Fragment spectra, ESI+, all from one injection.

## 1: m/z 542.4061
(55.0551,0.47) = C4H7+
(67.0551,0.42) = C5H7+
(81.0707,0.42) = C6H9+
(97.1017,0.62) = C7H13+
(125.0964,0.53) = C8H13O+
(189.1122,0.37) = C9H17O4+
(227.1279,1.00) = C12H19O4+
(245.1386,0.94) = C12H21O5+
(337.2740,0.72) = C21H37O3+
(507.3672,0.45)
Tentative composition C30H56NO7+. Collision energy 27.5.

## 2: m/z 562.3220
(55.0551,0.17) = C4H7+
(67.0551,0.18) = C5H7+
(69.0708,0.18) = C5H9+
(79.0550,0.17) = C6H7+
(81.0706,0.16) = C6H9+
(91.0549,0.15) = C7H7+
(93.0705,0.14) = C7H9+
(223.1329,0.14) = C13H19O3+
(291.1956,1.00) = C18H27O3+
(365.2325,0.94) = C21H33O5+
C27H48NO11+; most likely C27H44O11 as [M+NH4]+. No structure assigned. Collision energy 27.5.

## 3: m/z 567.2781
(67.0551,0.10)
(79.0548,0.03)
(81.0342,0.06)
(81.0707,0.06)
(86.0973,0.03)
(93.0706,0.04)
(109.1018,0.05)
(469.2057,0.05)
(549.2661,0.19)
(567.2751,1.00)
By mass alone: 109.1018 C8H13+, 93.0706 C7H9+, 81.0707 C6H9+, 81.0342 C5H5O+, 79.0548 C6H7+. No formula scored well. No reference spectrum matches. Collision energy 27.5.

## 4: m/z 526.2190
(120.0811,0.28) = C8H10N+
(124.0760,0.49) = C7H10NO+
(166.0865,0.40) = C9H12NO2+
(172.0394,0.51) = C10H6NO2+
(190.0500,0.65) = C10H8NO3+
(204.0656,0.38) = C11H10NO3+
(297.1231,0.19)
(325.1183,1.00) = C18H17N2O4+
(329.1134,0.23) = C17H17N2O5+
(494.1925,0.72) = C26H28N3O7+
C27H32N3O8+; most likely C27H31N3O8 as [M+H]+. No structure assigned. Collision energy 27.5.

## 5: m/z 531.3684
(67.0551,0.71) = C5H7+
(79.0550,0.45) = C6H7+
(81.0707,0.69) = C6H9+
(91.0549,0.53) = C7H7+
(93.0706,0.53) = C7H9+
(107.0861,0.44) = C8H11+
(109.1017,0.69) = C8H13+
(133.1015,0.72) = C10H13+
(253.1439,1.00) = C14H21O4+
(531.3706,0.96) = C32H51O6+ (precursor)
C32H51O6+; most likely C32H50O6 as [M+H]+. No structure assigned. Collision energy 27.5.

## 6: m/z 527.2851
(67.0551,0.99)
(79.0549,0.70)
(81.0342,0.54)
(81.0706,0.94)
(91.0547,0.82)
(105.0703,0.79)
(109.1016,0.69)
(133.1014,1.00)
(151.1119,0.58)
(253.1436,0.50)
By mass alone: 151.1119 C10H15O+, 133.1014 C10H13+, 109.1016 C8H13+, 105.0703 C8H9+, 91.0547 C7H7+, 81.0706 C6H9+, 81.0342 C5H5O+, 79.0549 C6H7+. Possible markers: 91.0547 (benzyl or tropylium). No formula scored well. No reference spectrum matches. Collision energy 27.5.

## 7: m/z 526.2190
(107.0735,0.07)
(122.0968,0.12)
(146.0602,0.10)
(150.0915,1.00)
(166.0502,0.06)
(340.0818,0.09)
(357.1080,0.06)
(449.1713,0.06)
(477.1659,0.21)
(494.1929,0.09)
By mass alone: 150.0915 C9H12NO+, 146.0602 C9H8NO+, 122.0968 C8H12N+. No formula scored well. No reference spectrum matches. Collision energy 27.5.

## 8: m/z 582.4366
(67.0551,0.46) = C5H7+
(81.0342,0.39) = C5H5O+
(81.0706,0.56) = C6H9+
(91.0549,0.28) = C7H7+
(95.0861,0.33) = C7H11+
(193.1225,0.33) = C12H17O2+
(211.1330,0.49) = C12H19O3+
(285.1698,0.43) = C15H25O5+
(337.2737,0.68) = C21H37O3+
(547.3995,1.00) = C33H55O6+
Tentative composition C33H60NO7+. Collision energy 27.5.

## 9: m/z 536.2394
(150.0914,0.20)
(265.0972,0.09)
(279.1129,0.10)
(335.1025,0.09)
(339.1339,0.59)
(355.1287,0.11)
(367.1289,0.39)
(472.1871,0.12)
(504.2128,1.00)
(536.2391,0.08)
C29H34N3O7+; most likely C29H33N3O7 as [M+H]+. No structure assigned. Collision energy 27.5.

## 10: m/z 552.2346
(138.0915,0.07) = C8H12NO+
(166.0864,0.09) = C9H12NO2+
(265.0974,0.07) = C16H13N2O2+
(279.1125,0.07)
(327.1340,0.08) = C18H19N2O4+
(339.1339,0.38) = C19H19N2O4+
(355.1287,0.07)
(367.1289,0.12) = C20H19N2O5+
(520.2084,0.20) = C28H30N3O7+
(552.2341,1.00) = C29H34N3O8+ (precursor)
C29H34N3O8+; most likely C29H33N3O8 as [M+H]+. No structure assigned. Collision energy 27.5.

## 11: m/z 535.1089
(69.0343,0.06) = C4H5O+
(81.0342,0.05) = C5H5O+
(85.0291,0.07) = C4H5O2+
(97.0290,0.10) = C5H5O2+
(127.0392,0.05) = C6H7O3+
(145.0496,0.05) = C6H9O4+
(153.0183,0.03)
(287.0551,1.00) = C15H11O6+
[M+H]+ of C24H22O14; probably UNII-Y21Y84KXUM, O=C(O)CC(=O)OCC1OC(Oc2c(-c3ccc(O)cc3)oc3cc(O)cc(O)c3c2=O)C(O)C(O)C1O or a near isomer. Likely class: Flavonoids. Collision energy 27.5.
Structure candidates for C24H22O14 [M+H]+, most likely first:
75% UNII-Y21Y84KXUM, O=C(O)CC(=O)OCC1OC(Oc2c(-c3ccc(O)cc3)oc3cc(O)cc(O)c3c2=O)C(O)C(O)C1O
25% something else

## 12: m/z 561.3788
(67.0551,0.87) = C5H7+
(79.0550,0.67) = C6H7+
(81.0706,0.74) = C6H9+
(91.0549,0.47) = C7H7+
(93.0705,0.80) = C7H9+
(95.0861,0.48) = C7H11+
(107.0860,0.39) = C8H11+
(121.1015,0.41) = C9H13+
(283.1541,0.40) = C15H23O5+
(561.3790,1.00) = C33H53O7+ (precursor)
C33H53O7+; most likely C33H52O7 as [M+H]+. No structure assigned. Collision energy 27.5.

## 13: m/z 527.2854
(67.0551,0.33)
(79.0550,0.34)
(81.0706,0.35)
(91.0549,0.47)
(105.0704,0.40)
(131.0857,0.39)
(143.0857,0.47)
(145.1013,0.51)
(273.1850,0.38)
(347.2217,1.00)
By mass alone: 145.1013 C11H13+, 143.0857 C11H11+, 131.0857 C10H11+, 105.0704 C8H9+, 91.0549 C7H7+, 81.0706 C6H9+, 79.0550 C6H7+. Possible markers: 91.0549 (benzyl or tropylium). No formula scored well. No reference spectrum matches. Collision energy 27.5.

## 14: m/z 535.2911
(67.0551,0.10) = C5H7+
(69.0343,0.14) = C4H5O+
(81.0343,0.16) = C5H5O+
(85.0291,0.23) = C4H5O2+
(109.0289,0.14) = C6H5O2+
(109.1016,0.23) = C8H13+
(127.0393,0.19) = C6H7O3+
(145.1013,0.11) = C11H13+
(269.2266,0.45) = C20H29+
(287.0552,1.00) = C15H11O6+
Tentative composition C29H43O9+. Collision energy 27.5.

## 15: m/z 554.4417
(55.0551,0.17) = C4H7+
(67.0551,0.60) = C5H7+
(69.0707,0.26) = C5H9+
(79.0549,0.14) = C6H7+
(81.0706,0.83) = C6H9+
(85.0654,0.14) = C5H9O+
(95.0861,0.82) = C7H11+
(257.1749,1.00) = C14H25O4+
(337.2737,0.89) = C21H37O3+
(519.4047,0.65) = C32H55O5+
Tentative composition C32H60NO6+. Collision energy 27.5.

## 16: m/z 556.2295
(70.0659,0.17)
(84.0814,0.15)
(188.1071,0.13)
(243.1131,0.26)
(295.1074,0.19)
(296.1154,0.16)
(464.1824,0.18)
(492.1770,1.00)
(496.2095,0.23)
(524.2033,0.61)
Precursor loses C2H4O2 to 496.2095. By mass alone: 84.0814 C5H10N+. No formula scored well. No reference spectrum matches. Collision energy 27.5.

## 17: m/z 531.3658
(55.0550,0.02) = C4H7+
(67.0551,0.06) = C5H7+
(69.0708,0.02) = C5H9+
(79.0549,0.02) = C6H7+
(81.0706,0.05) = C6H9+
(93.0705,0.03) = C7H9+
(95.0862,0.04) = C7H11+
(105.0008,0.02)
(195.0991,0.08) = C9H16NaO3+
(531.3653,1.00) = C30H52NaO6+ (precursor)
Tentative composition C30H52NaO6+. Collision energy 27.5.

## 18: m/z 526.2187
(108.0449,0.18) = C6H6NO+
(124.0760,0.46) = C7H10NO+
(138.0915,0.21) = C8H12NO+
(168.0658,0.18) = C8H10NO3+
(172.0395,0.40) = C10H6NO2+
(190.0501,0.57) = C10H8NO3+
(204.0657,0.37) = C11H10NO3+
(297.1237,0.23) = C17H17N2O3+
(325.1185,1.00) = C18H17N2O4+
(494.1926,0.95) = C26H28N3O7+
C27H32N3O8+; most likely C27H31N3O8 as [M+H]+. No structure assigned. Collision energy 27.5.

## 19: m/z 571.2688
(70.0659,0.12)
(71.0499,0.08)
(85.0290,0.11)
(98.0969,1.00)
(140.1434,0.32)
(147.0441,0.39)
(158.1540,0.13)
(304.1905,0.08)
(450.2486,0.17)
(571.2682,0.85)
By mass alone: 158.1540 C9H20NO+, 140.1434 C9H18N+, 98.0969 C6H12N+, 85.0290 C4H5O2+. Formula candidates: C27H43N2O9S+ 0.30. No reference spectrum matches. Collision energy 27.5.

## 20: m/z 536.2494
(91.0548,0.08) = C7H7+
(98.0969,0.42) = C6H12N+
(119.0494,0.23) = C8H7O+
(140.1434,0.15) = C9H18N+
(147.0441,1.00) = C9H7O2+
(158.1541,0.24) = C9H20NO+
(288.0584,0.07)
(304.1908,0.13) = C18H26NO3+
(492.2594,0.07) = C26H38NO8+
(536.2490,0.51) = C27H38NO10+ (precursor)
Tentative composition C27H38NO10+. Collision energy 27.5.

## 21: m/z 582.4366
(67.0551,0.46) = C5H7+
(81.0342,0.39) = C5H5O+
(81.0706,0.56) = C6H9+
(91.0549,0.28) = C7H7+
(95.0861,0.33) = C7H11+
(193.1225,0.33) = C12H17O2+
(211.1330,0.49) = C12H19O3+
(285.1698,0.43) = C15H25O5+
(337.2737,0.68) = C21H37O3+
(547.3995,1.00) = C33H55O6+
Tentative composition C33H60NO7+. Collision energy 27.5.

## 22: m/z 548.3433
(67.0551,0.44) = C5H7+
(79.0549,0.42) = C6H7+
(81.0706,0.44) = C6H9+
(91.0548,0.41) = C7H7+
(93.0705,0.54) = C7H9+
(95.0861,0.41) = C7H11+
(105.0704,0.35) = C8H9+
(107.0860,0.39) = C8H11+
(259.2057,0.32) = C18H27O+
(351.2532,1.00) = C21H35O4+
A weak lead: MGMG 18:3;O, C27H46O10, [M+NH4]+. Collision energy 27.5.

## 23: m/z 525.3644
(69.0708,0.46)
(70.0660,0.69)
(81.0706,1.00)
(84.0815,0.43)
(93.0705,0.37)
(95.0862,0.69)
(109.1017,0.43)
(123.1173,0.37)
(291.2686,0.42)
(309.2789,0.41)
By mass alone: 123.1173 C9H15+, 109.1017 C8H13+, 95.0862 C7H11+, 93.0705 C7H9+, 84.0815 C5H10N+, 81.0706 C6H9+. Possible markers: 84.0815 (lysine or pipecolate immonium). No formula scored well. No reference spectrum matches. Collision energy 27.5.

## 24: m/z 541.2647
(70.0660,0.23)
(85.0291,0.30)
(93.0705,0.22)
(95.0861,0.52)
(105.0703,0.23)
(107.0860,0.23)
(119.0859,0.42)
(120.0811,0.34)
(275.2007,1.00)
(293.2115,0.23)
By mass alone: 120.0811 C8H10N+, 119.0859 C9H11+, 107.0860 C8H11+, 105.0703 C8H9+, 95.0861 C7H11+, 93.0705 C7H9+, 85.0291 C4H5O2+. Possible markers: 120.0811 (phenylalanine immonium). No formula scored well. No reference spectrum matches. Collision energy 27.5.

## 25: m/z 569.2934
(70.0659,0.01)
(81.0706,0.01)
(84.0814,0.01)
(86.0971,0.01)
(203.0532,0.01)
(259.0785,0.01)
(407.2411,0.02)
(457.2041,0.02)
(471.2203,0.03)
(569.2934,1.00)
Precursor loses C6H10O5 to 407.2411. By mass alone: 86.0971 C5H12N+, 84.0814 C5H10N+, 81.0706 C6H9+. Possible markers: 86.0971 (leucine or isoleucine immonium), 84.0814 (lysine or pipecolate immonium). No formula scored well. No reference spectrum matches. Collision energy 27.5.

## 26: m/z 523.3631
(55.0551,0.75) = C4H7+
(67.0551,0.96) = C5H7+
(81.0706,0.95) = C6H9+
(93.0705,0.62) = C7H9+
(97.1017,0.83) = C7H13+
(125.0963,0.78) = C8H13O+
(227.1278,0.83) = C12H19O4+
(245.1386,1.00) = C12H21O5+
(261.2214,0.71) = C18H29O+
(335.2582,0.85) = C21H35O3+
Tentative composition C30H51O7+. Collision energy 27.5.

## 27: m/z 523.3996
(57.0708,0.66) = C4H9+
(71.0864,0.39) = C5H11+
(81.0342,1.00) = C5H5O+
(81.0706,0.43) = C6H9+
(83.0862,0.40) = C6H11+
(193.1225,0.61) = C12H17O2+
(267.1592,0.81) = C15H23O4+
(313.2736,0.82)
(505.3896,0.54) = C31H53O5+
(523.3994,0.87) = C31H55O6+ (precursor)
C31H55O6+; most likely C31H54O6 as [M+H]+. No structure assigned. Collision energy 27.5.

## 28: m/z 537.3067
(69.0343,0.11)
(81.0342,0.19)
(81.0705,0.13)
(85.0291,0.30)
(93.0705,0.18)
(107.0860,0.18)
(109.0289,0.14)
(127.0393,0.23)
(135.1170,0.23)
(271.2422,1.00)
By mass alone: 135.1170 C10H15+, 127.0393 C6H7O3+, 109.0289 C6H5O2+, 107.0860 C8H11+, 93.0705 C7H9+, 85.0291 C4H5O2+, 81.0705 C6H9+, 81.0342 C5H5O+. No formula scored well. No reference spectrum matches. Collision energy 27.5.

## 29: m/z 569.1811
(147.0442,0.40) = C9H7O2+
(153.0183,1.00) = C7H5O4+
(163.0390,0.17) = C9H7O3+
(175.0757,0.12) = C11H11O2+
(201.0547,0.12) = C12H9O3+
(267.1018,0.12) = C17H15O3+
(281.1175,0.17) = C18H17O3+
(282.1251,0.71) = C18H18O3+•
(289.0705,0.21)
(327.0864,0.39) = C18H15O6+
C33H29O9+; most likely C33H28O9 as [M+H]+. No structure assigned. Collision energy 27.5.

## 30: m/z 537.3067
(69.0343,0.13) = C4H5O+
(81.0342,0.17) = C5H5O+
(81.0706,0.13) = C6H9+
(85.0291,0.28) = C4H5O2+
(93.0705,0.16) = C7H9+
(107.0861,0.14) = C8H11+
(109.0288,0.14) = C6H5O2+
(127.0393,0.22) = C6H7O3+
(135.1171,0.23) = C10H15+
(271.2422,1.00) = C20H31+
Tentative composition C29H45O9+. Collision energy 27.5.

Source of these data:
Study organism: Sedum alfredii
MS platform: Q Exactive
Dataset: Reference metabolome of Sedum alfredii, several tissues, redundant spectra removed
